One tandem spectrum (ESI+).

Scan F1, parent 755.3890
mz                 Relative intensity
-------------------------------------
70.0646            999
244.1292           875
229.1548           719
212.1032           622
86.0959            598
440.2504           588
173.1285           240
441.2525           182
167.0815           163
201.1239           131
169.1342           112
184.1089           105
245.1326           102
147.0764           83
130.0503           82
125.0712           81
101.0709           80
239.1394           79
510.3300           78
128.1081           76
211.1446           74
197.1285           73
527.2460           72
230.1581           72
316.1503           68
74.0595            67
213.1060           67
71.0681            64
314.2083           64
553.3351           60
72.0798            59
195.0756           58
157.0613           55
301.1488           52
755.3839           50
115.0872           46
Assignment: Ion C33H55N8O12+, likely [M+H]+ of C33H54N8O12; structure open. Class: Peptidomimetics. This scan alone may not settle the call. Retention time: 8.4 min.

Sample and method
Organism or sample type: Pseudomonas aeruginosa
Acquired on: timsTOF Pro
Study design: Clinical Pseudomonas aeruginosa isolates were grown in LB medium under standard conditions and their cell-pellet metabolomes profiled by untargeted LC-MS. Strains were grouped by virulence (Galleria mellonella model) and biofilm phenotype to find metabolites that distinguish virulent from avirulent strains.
Sample metadata: time: grown to OD600 about 2; medium: LB medium; strain: isolate CH2860; method: reversed-phase C18 LC-MS, ESI positive, timsTOF Pro; extract: methanol; material: bacterial cell pellet
Dataset: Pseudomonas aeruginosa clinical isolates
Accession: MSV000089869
